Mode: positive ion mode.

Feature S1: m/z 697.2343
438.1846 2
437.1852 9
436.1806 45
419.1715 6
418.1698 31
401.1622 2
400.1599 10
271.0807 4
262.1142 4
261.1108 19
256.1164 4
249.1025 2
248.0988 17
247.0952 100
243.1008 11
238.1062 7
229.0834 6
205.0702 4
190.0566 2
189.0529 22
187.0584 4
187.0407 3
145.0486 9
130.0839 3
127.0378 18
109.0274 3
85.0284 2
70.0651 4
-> Ion C32H41O17+, likely [M+H]+ of C32H40O17; structure open. This scan alone may not settle the call. (p = 0.84). Retention time: 4.1 min.
Peaks:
  127.0378 C6H7O3+
  145.0486 C6H9O4+
  187.0584 C8H11O5+
  189.0529 C11H9O3+
  205.0702 C8H13O6+
  229.0834 C14H13O3+
  243.1008 C15H15O3+
  247.0952 C14H15O4+
  261.1108 C15H17O4+
  271.0807 C12H15O7+

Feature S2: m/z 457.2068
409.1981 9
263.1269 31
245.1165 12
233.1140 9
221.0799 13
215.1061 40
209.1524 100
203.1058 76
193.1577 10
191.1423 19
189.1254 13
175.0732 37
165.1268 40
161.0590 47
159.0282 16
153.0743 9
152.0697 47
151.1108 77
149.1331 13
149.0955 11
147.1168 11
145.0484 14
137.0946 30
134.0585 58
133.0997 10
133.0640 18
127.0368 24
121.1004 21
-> Ion C22H33O10+, likely [M+H]+ of C22H32O10; structure open. This scan alone may not settle the call. (p = 0.80). Retention time: 4.2 min.
Peaks:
  121.1004 C9H13+
  127.0368 C6H7O3+
  133.0640 C9H9O+
  133.0997 C10H13+
  137.0946 C9H13O+
  145.0484 C6H9O4+
  147.1168 C11H15+
  149.0955 C10H13O+
  151.1108 C10H15O+
  159.0282 C6H7O5+
  161.0590 C10H9O2+
  165.1268 C11H17O+
  175.0732 C11H11O2+
  189.1254 C13H17O+
  191.1423 C13H19O+
  193.1577 C13H21O+
  203.1058 C13H15O2+
  209.1524 C13H21O2+
  215.1061 C14H15O2+
  221.0799 C12H13O4+
  233.1140 C14H17O3+
  245.1165 C15H17O3+
  263.1269 C15H19O4+ (C7H14O6 lost)
Ranked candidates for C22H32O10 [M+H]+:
  0.14 CC1=CC(=O)CC(C)(C)C1C=CC(C)OC1OC(COC(=O)CC(=O)O)C(O)C(O)C1O (in silico)
  0.86 something else

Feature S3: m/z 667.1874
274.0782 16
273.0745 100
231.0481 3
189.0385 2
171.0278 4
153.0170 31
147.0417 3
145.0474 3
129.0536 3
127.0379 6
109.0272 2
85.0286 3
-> [M+H]+ of C30H34O17; probably 6''-O-Malonylnaringin, CC1OC(OC2C(Oc3cc(O)c4c(c3)OC(c3ccc(O)cc3)CC4=O)OC(COC(=O)CC(=O)O)C(O)C2O)C(O)C(O)C1O or a near isomer. Likely class: Flavonoids. (p = 0.72). Retention time: 4.3 min.
Peaks:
  127.0379 C6H7O3+
  153.0170 C7H5O4+
  273.0745 C15H13O5+
Ranked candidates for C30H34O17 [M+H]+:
  0.72 6''-O-Malonylnaringin, CC1OC(OC2C(Oc3cc(O)c4c(c3)OC(c3ccc(O)cc3)CC4=O)OC(COC(=O)CC(=O)O)C(O)C2O)C(O)C(O)C1O
  0.28 something else

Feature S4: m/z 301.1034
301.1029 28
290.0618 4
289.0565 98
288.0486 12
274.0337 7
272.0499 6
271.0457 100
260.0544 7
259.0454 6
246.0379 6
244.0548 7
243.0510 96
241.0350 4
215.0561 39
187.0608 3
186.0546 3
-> Likely metal adduct ion. (p = 0.58). Retention time: 4.3 min.

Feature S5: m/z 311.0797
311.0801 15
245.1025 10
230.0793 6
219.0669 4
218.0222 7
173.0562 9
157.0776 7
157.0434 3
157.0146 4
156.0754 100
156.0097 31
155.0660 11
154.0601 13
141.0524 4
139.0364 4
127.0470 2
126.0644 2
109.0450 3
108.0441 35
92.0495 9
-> Likely Sulfadimethoxine, COc1cc(NS(=O)(=O)c2ccc(N)cc2)nc(OC)n1 (C12H14N4O4S, [M+H]+). Likely class: Benzene and substituted derivatives. (p = 0.78). Retention time: 4.4 min.
Peaks:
  92.0495 C6H6N+
  108.0441 C6H6NO+
  154.0601 C6H8N3O2+ (C6H7NO2S lost)
  156.0097 C6H6NO2S+ (C6H9N3O2 lost)
  156.0754 C6H10N3O2+ (C6H5NO2S lost)
  218.0222 C6H8N3O4S+ (C6H7N lost)
  245.1025 C12H13N4O2+ (H2O2S lost)
  311.0801 C12H15N4O4S+ precursor
Ranked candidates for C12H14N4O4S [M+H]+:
  0.78 Sulfadimethoxine, COc1cc(NS(=O)(=O)c2ccc(N)cc2)nc(OC)n1
  0.09 sulphamoprine, COc1cc(OC)nc(NS(=O)(=O)c2ccc(N)cc2)n1
  0.05 Sulfadoxine, COc1ncnc(NS(=O)(=O)c2ccc(N)cc2)c1OC
  0.08 something else

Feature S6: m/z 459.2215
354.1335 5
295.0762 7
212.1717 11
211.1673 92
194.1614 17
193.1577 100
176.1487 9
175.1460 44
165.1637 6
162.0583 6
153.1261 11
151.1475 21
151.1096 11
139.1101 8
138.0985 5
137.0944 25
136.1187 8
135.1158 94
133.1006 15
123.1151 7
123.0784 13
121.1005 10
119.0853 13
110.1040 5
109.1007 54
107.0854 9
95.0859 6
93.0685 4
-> [M+H]+ of C22H34O10; a weak lead is CC1=CC(=O)CC(C)(C)C1CCC(C)OC1OC(COC(=O)CC(=O)O)C(O)C(O)C1O or something close to it. Likely class: Fatty Acyls. (p = 0.67). Retention time: 4.4 min.
Peaks:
  93.0685 C7H9+
  95.0859 C7H11+
  107.0854 C8H11+
  109.1007 C8H13+
  119.0853 C9H11+
  121.1005 C9H13+
  123.0784 C8H11O+
  123.1151 C9H15+
  133.1006 C10H13+
  135.1158 C10H15+
  137.0944 C9H13O+
  139.1101 C9H15O+
  151.1096 C10H15O+
  151.1475 C11H19+
  153.1261 C10H17O+
  165.1637 C12H21+
  175.1460 C13H19+
  193.1577 C13H21O+
  211.1673 C13H23O2+
Ranked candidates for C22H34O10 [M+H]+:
  0.67 CC1=CC(=O)CC(C)(C)C1CCC(C)OC1OC(COC(=O)CC(=O)O)C(O)C(O)C1O
  0.33 something else

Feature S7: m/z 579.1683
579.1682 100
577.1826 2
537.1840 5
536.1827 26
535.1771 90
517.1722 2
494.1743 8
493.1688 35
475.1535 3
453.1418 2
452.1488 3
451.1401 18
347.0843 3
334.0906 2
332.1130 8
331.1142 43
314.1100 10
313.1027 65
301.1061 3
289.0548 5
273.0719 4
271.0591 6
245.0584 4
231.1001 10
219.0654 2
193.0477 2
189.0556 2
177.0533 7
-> Ion C27H31O14+, likely [M+H]+ of C27H30O14; structure open. Likely class: Flavonoids. This scan alone may not settle the call. (p = 0.89). Retention time: 4.5 min.
Peaks:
  177.0533 C10H9O3+
  231.1001 C14H15O3+
  245.0584 C17H9O2+
  271.0591 C15H11O5+
  273.0719 C15H13O5+
  289.0548 C11H13O9+
  313.1027 C18H17O5+
  331.1142 C18H19O6+
  493.1688 C24H29O11+ (C3H2O3 lost)
  535.1771 C26H31O12+ (CO2 lost)
  579.1682 C27H31O14+ precursor
Ranked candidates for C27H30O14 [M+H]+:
  0.16 CC(O)(CC(=O)O)CC(=O)OCC1OC(Oc2cc(O)c3c(c2)OC(c2ccc(O)cc2)CC3=O)C(O)C(O)C1O (in silico)
  0.84 something else

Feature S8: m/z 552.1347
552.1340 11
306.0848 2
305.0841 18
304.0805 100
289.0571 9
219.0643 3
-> Best ion formula, uncertain: C24H26NO14+. (p = 0.83). Retention time: 4.5 min.
Peaks:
  304.0805 C15H14NO6+
  552.1340 C24H26NO14+ precursor

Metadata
Source given for the study: food metagenome
Acquired on: maXis
Extract: ethanol-water (19:1)
Setting: solid material, frozen
Method: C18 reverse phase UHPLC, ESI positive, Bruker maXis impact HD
Food category: food_source_plant
Material: Orange_raw
Study: GFOP - Food - Beverage - Data set 1
MassIVE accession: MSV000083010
